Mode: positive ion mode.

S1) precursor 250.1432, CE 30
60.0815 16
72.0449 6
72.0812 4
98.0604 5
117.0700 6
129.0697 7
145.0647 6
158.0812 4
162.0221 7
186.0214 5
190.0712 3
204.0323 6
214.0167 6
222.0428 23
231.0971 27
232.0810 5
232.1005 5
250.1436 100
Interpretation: Small ions: 158.0812 C7H12NO3+, 129.0697 C10H9+, 117.0700 C9H9+, 98.0604 C5H8NO+, 72.0812 C4H10N+, 72.0449 C3H6NO+, 60.0815 C3H10N+. No formula scored well. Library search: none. Observed at 6.1 min.

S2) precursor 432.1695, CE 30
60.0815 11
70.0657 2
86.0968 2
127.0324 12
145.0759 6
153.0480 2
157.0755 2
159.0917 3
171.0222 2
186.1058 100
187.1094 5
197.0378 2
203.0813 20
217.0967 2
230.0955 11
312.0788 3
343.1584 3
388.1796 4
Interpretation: Small ions: 145.0759 C9H9N2+, 60.0815 C3H10N+. No formula scored well. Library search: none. Observed at 6.1 min.

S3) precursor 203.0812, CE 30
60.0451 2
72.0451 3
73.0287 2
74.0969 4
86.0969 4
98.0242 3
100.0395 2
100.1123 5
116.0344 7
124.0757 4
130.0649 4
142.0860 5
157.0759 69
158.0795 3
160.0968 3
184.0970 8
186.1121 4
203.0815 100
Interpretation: Ion C11H11N2O2+, likely [M+H]+ of C11H10N2O2; structure open. Observed at 6.1 min.
Peak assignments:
  72.0451: C3H6NO+ (C8H5NO lost)
  130.0649: C9H8N+ (C2H3NO2 lost)
  157.0759: C10H9N2+ (CH2O2 lost)
  203.0815: precursor

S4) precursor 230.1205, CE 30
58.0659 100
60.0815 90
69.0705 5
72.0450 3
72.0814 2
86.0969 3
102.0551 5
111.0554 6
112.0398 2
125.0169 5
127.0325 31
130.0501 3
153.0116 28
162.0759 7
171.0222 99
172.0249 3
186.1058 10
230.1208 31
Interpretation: Small ions: 102.0551 C4H8NO2+, 69.0705 C5H9+, 60.0815 C3H10N+. No formula scored well. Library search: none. The spectrum may be mixed. Observed at 6.2 min.

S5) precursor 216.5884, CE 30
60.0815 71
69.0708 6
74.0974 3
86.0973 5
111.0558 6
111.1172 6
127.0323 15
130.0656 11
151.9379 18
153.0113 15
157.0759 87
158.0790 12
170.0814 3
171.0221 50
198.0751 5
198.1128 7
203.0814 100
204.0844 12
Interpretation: No formula scored well. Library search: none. The spectrum may be mixed. Observed at 6.2 min.

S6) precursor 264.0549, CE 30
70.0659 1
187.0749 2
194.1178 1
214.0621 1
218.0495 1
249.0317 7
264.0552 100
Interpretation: Mass differences fit CH2O2 to 218.0495. No formula scored well. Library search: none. Observed at 6.2 min.

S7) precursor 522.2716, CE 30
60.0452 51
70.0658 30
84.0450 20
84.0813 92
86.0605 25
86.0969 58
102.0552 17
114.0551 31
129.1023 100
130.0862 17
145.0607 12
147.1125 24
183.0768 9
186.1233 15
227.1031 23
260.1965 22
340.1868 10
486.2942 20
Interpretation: Small ions: 145.0607 C5H9N2O3+, 130.0862 C6H12NO2+, 129.1023 C6H13N2O+, 114.0551 C5H8NO2+, 102.0552 C4H8NO2+, 86.0969 C5H12N+, 86.0605 C4H8NO+, 84.0813 C5H10N+, 84.0450 C4H6NO+, 70.0658 C4H8N+. Possible markers: 86.0969 (leucine or isoleucine immonium), 84.0813 (lysine or pipecolate immonium), 84.0450 (glutamate or glutamine fragment). No formula scored well. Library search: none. The spectrum may be mixed. Observed at 6.2 min.

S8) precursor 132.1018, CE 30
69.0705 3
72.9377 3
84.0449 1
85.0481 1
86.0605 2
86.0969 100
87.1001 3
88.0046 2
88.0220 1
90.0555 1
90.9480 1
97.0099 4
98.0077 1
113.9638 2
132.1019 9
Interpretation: Tentatively Isoleucine, CCC(C)C(N)C(=O)O or a related isomer (C6H13NO2, [M+H]+). Class: Carboxylic acids and derivatives. Observed at 6.3 min.
Chance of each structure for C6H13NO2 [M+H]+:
  Isoleucine, CCC(C)C(N)C(=O)O 61%
  Leucine, CC(C)CC(N)C(=O)O 6%
  other 33%
Peak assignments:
  86.0969: C5H12N+ (CH2O2 lost)
  132.1019: precursor

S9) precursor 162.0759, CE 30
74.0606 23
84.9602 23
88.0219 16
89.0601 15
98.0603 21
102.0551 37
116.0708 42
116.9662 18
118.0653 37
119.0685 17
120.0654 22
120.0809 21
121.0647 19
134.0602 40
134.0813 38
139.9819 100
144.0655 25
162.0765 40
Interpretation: Ion C6H12NO4+, likely [M+H]+ of C6H11NO4; structure open. The spectrum may be mixed. Observed at 6.3 min.

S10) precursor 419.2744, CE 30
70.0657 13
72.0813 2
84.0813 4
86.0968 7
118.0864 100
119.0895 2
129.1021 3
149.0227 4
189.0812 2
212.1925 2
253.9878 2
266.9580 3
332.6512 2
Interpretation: Formula candidates: C20H39N2O7+ 0.87. The first would be C20H38N2O7 as [M+H]+. If C20H39N2O7+: fragment formulas: 118.0864 C5H12NO2+, 86.0968 C5H12N+, 84.0813 C5H10N+, 70.0657 C4H8N+. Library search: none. Observed at 6.3 min.

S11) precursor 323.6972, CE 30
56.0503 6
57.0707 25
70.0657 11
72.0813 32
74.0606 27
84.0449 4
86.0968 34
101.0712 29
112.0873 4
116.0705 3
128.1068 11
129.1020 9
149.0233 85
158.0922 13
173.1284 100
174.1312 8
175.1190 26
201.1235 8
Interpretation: Small ions: 101.0712 C4H9N2O+, 86.0968 C5H12N+, 74.0606 C3H8NO+, 72.0813 C4H10N+, 70.0657 C4H8N+. Possible markers: 86.0968 (leucine or isoleucine immonium). No formula scored well. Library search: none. The spectrum may be mixed. Observed at 6.4 min.

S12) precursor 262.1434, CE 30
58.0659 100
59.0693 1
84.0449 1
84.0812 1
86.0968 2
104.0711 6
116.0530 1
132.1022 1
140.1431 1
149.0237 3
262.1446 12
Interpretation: Ion formula probably C15H20NO3+. Observed at 6.4 min.
Peak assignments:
  58.0659: C3H8N+
  104.0711: C4H10NO2+ (C11H10O lost)
  262.1446: precursor

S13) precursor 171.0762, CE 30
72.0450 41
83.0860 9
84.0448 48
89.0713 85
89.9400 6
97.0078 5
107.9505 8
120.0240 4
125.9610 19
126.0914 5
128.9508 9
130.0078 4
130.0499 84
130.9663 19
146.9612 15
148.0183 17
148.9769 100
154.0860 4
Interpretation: Composition C7H11N2O3+; not identified further. The spectrum may be mixed. Observed at 6.4 min.
Peak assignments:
  72.0450: C3H6NO+ (C4H5NO2 lost)
  83.0860: C6H11+ (CN2O3 lost)
  84.0448: C4H6NO+ (C3H5NO2 lost)
  89.0713: C3H9N2O+ (C4H2O2 lost)
  130.0499: C5H8NO3+ (C2H3N lost)

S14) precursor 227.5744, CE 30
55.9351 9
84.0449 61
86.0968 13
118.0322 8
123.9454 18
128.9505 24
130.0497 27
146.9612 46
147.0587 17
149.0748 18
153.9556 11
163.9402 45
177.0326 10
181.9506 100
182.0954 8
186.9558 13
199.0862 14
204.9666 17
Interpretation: No formula scored well. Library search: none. The spectrum may be mixed. Observed at 6.5 min.

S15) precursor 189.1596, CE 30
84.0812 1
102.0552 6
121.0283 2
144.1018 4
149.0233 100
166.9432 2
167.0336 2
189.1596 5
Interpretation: Composition C9H21N2O2+; not identified further. May be an in-source fragment. Some main peaks are unassigned, so the spectrum may be mixed. Observed at 6.5 min.

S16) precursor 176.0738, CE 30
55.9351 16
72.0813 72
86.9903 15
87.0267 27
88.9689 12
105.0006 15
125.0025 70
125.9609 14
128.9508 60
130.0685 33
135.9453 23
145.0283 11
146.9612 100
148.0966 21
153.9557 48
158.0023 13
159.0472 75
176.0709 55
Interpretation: Mass differences fit NH3 to 159.0472, CH2O2 to 130.0685. Small ions: 72.0813 C4H10N+. No formula scored well. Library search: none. Observed at 6.5 min.

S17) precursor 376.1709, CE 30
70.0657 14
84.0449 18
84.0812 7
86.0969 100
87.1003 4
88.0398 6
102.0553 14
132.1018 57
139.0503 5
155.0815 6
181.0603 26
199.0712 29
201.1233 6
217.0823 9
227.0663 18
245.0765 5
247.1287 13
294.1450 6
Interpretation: Tentatively Glu-Asp-Ile, CCC(C)C(NC(=O)C(CC(=O)O)NC(=O)C(N)CCC(=O)O)C(=O)O or a related isomer (C15H25N3O8, [M+H]+). Class: Polypeptides. Observed at 6.6 min.
Chance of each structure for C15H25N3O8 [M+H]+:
  Glu-Asp-Ile, CCC(C)C(NC(=O)C(CC(=O)O)NC(=O)C(N)CCC(=O)O)C(=O)O 28%
  Glu-Asp-Leu, CC(C)CC(NC(=O)C(CC(=O)O)NC(=O)C(N)CCC(=O)O)C(=O)O 5%
  other 67%
Peak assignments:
  70.0657: C4H8N+
  84.0449: C4H6NO+
  84.0812: C5H10N+
  86.0969: C5H12N+
  88.0398: C3H6NO2+
  102.0553: C4H8NO2+
  132.1018: C6H14NO2+
  139.0503: C6H7N2O2+
  155.0815: C7H11N2O2+
  181.0603: C8H9N2O3+ (C7H17NO5 lost)
  199.0712: C8H11N2O4+ (C7H15NO4 lost)
  201.1233: C9H17N2O3+ (C6H9NO5 lost)
  217.0823: C8H13N2O5+ (C7H13NO3 lost)
  227.0663: C9H11N2O5+ (C6H15NO3 lost)
  245.0765: C9H13N2O6+ (C6H13NO2 lost)
  247.1287: C10H19N2O5+ (C5H7NO3 lost)
  294.1450: C14H20N3O4+ (CH6O4 lost)

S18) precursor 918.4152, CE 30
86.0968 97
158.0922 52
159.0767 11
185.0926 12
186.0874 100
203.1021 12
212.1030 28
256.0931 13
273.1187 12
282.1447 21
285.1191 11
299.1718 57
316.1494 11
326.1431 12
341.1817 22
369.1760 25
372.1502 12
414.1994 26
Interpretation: Small ions: 159.0767 C6H11N2O3+, 158.0922 C6H12N3O2+, 86.0968 C5H12N+. Possible markers: 86.0968 (leucine or isoleucine immonium). No formula scored well. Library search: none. Observed at 6.7 min.

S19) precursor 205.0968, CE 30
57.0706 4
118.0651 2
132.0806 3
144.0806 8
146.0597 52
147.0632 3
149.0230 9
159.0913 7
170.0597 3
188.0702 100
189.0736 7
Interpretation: [M+H]+ of C11H12N2O2, probably Tryptophan, NC(Cc1c[nH]c2ccccc12)C(=O)O. The spectrum may be mixed. Observed at 6.7 min.
Chance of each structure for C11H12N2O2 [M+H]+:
  Tryptophan, NC(Cc1c[nH]c2ccccc12)C(=O)O 84%
  other 16%
Peak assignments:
  144.0806: C10H10N+ (CH3NO2 lost)
  146.0597: C9H8NO+ (C2H5NO lost)
  159.0913: C10H11N2+ tryptophan immonium
  188.0702: C11H10NO2+ (NH3 lost)

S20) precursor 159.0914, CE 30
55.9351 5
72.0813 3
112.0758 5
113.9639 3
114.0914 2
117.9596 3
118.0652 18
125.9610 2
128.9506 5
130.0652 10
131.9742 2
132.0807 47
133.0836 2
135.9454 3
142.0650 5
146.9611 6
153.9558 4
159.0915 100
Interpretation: Composition C10H11N2+; not identified further. A better scan would help confirm this. Observed at 6.7 min.
Peak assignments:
  118.0652: C8H8N+ (C2H3N lost)
  130.0652: C9H8N+ (CH3N lost)
  132.0807: C9H10N+ (HCN lost)
  142.0650: C10H8N+ (NH3 lost)
  159.0915: precursor

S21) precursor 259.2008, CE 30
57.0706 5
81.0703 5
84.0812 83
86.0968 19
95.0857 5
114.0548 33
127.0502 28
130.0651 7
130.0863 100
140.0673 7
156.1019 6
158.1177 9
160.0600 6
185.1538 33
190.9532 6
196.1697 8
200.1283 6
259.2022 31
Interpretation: Ion formula probably C13H27N2O3+. Class: Carboxylic acids and derivatives. Observed at 6.8 min.
Peak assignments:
  57.0706: C4H9+
  81.0703: C6H9+ (C7H18N2O3 lost)
  84.0812: C5H10N+ (C8H17NO3 lost)
  86.0968: C5H12N+ (C8H15NO3 lost)
  95.0857: C7H11+ (C6H16N2O3 lost)
  114.0548: C5H8NO2+ (C8H19NO lost)
  127.0502: C5H7N2O2+ (C8H20O lost)
  130.0651: C9H8N+ (C4H19NO3 lost)
  130.0863: C6H12NO2+ (C7H15NO lost)
  156.1019: C8H14NO2+ (C5H13NO lost)
  158.1177: C8H16NO2+ (C5H11NO lost)
  185.1538: C11H21O2+ (C2H6N2O lost)
  196.1697: C12H22NO+ (CH5NO2 lost)
  200.1283: C10H18NO3+ (C3H9N lost)
  259.2022: precursor

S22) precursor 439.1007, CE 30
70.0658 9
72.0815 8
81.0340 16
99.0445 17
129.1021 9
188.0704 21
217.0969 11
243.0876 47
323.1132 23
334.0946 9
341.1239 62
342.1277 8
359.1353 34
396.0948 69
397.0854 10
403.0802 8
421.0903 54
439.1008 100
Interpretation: Ion C17H20N4O8P+, likely [M+H]+ of C17H19N4O8P; structure open. Observed at 6.8 min.
Chance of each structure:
  Cc1cc2nc3c(O)nc(=O)nc-3n(CC(O)C(O)C3COP(=O)(O)O3)c2cc1C as [M+H]+ 17%
  flavin mononucleotide, Cc1cc2nc3c(O)nc(=O)nc-3n(CC(O)C(O)C(O)COP(=O)(O)O)c2cc1C as [M+H-H2O]+ 4%
  other 79%
Peak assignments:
  70.0658: C4H8N+
  72.0815: C4H10N+
  81.0340: C5H5O+
  99.0445: C5H7O2+
  129.1021: C6H13N2O+
  188.0704: C11H10NO2+
  217.0969: C12H13N2O2+
  359.1353: C17H19N4O5+ (HPO3 lost)
  403.0802: C17H16N4O6P+ (2 H2O lost)
  421.0903: C17H18N4O7P+ (H2O lost)
  439.1008: precursor

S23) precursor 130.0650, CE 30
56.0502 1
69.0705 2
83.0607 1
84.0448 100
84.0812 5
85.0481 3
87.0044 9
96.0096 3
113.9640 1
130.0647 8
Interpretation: Ion formula probably C9H8N+. May be an in-source fragment. Some main peaks are unassigned, so the spectrum may be mixed. The spectrum may be mixed. Observed at 6.8 min.

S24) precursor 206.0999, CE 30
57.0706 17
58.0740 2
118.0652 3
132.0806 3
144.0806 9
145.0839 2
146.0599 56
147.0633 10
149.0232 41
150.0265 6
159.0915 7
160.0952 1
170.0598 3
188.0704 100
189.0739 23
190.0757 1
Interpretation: [M+H]+ of C11H12N2O2, probably Tryptophan, NC(Cc1c[nH]c2ccccc12)C(=O)O. Class: Indoles and derivatives. The selected precursor is its M+1 isotope peak. Observed at 6.8 min.

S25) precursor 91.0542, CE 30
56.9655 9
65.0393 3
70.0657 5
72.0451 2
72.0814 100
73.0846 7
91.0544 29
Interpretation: No formula scored well. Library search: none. The spectrum may be mixed. Observed at 6.8 min.

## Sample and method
Organism or sample type: Mus musculus
MS platform: Thermo Q Exactive Orbitrap
This injection: time: day 21 after surgery; material: kidney; treatment: sham surgery; strain: C57BL/6; method: positive mode
Title: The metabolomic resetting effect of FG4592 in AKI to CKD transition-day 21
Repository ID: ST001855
